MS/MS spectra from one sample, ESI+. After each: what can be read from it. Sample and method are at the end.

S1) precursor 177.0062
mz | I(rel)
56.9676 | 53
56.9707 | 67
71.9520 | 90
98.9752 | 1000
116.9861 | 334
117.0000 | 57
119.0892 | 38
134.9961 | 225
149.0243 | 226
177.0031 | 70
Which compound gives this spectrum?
Likely calcium adduct ion: CaC4H9O5+. (p = 0.90). Retention 1086 s.

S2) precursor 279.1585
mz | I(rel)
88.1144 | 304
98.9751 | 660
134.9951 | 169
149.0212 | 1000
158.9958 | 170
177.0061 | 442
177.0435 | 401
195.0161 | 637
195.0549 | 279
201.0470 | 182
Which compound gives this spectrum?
Ion formula C16H23O4+; adduct and structure open. Much of the strong signal is not assigned to this ion. Retention 673 s.

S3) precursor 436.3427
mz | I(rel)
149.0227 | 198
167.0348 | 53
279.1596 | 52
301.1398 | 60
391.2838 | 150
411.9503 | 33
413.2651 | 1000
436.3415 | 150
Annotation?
Losses from the precursor: C2H7N to 391.2838. Ion formula C26H46NO4+; adduct and structure open. This scan alone may not settle the call. Much of the strong signal is not assigned to this ion. Retention 572 s.

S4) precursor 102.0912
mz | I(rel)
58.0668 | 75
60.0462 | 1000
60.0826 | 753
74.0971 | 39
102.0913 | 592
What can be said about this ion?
Ion formula probably C5H12NO+. Retention 766 s.

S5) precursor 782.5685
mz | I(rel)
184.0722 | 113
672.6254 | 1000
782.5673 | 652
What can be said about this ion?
Ion formula probably C44H81NO8P+. Much of the strong signal is not assigned to this ion. Retention 536 s.

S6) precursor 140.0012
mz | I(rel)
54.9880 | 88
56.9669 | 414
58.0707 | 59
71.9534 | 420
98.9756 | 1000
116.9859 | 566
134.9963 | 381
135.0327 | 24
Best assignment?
Likely inorganic or metal-containing ion. (p = 0.80). Retention 1078 s.

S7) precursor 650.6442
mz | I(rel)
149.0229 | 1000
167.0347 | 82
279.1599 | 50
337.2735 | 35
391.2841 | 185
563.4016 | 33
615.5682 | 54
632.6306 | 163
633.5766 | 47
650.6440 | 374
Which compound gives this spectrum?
Losses from the precursor: H2O to 632.6306. Ion formula probably C42H84NO3+. Retention 525 s.

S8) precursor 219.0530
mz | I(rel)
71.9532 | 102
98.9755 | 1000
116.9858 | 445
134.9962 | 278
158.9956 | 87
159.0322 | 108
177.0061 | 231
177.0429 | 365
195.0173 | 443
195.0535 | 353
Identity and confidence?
Losses from the precursor: C2H2O to 177.0429, C3H6 to 177.0061, C2H4O2 to 159.0322. No confident formula. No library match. Retention 1092 s.

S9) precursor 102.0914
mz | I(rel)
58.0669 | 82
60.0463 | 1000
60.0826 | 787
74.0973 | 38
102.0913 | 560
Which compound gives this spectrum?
Ion formula probably C5H12NO+. Retention 777 s.

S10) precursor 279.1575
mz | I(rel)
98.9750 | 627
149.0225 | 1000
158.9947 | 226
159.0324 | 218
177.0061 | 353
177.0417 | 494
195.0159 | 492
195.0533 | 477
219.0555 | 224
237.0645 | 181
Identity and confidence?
C16H23O4+; most likely C16H22O4 as [M+H]+. No structure assigned. Much of the strong signal is not assigned to this ion. Retention 571 s.

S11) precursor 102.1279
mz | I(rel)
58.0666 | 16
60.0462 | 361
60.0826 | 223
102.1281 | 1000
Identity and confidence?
Ion formula probably C6H16N+. Retention 534 s.

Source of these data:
Sample origin: Mus musculus
Sample metadata: treatment: maternal Mediterranean diet plus BPA; time: 10 months; material: plasma
Project: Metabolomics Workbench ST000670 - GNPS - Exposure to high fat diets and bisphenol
Keywords: Metabolomics Workbench, ST000670, MS analysis
